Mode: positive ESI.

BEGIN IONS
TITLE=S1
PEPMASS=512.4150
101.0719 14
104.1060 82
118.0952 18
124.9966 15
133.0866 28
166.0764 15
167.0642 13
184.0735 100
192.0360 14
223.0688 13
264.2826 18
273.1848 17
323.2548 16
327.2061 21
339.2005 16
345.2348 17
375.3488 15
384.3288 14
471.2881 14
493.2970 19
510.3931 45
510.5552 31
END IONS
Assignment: Fragments with one fitting formula: 133.0866 C6H13O3+, 104.1060 C5H14NO+, 101.0719 C4H9N2O+. Commonly read as 133.0866 (polyethylene glycol unit), 104.1060 (choline), though other structures fit. Formula: undetermined. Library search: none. It comes off at 7.6 min.

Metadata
Study organism: Pseudomonas aeruginosa group
MS platform: maXis
This injection: health: cystic fibrosis; material: sputum culture in artificial CF medium; setting: pH 5
Data set: WinCF pH Experiments
Accession: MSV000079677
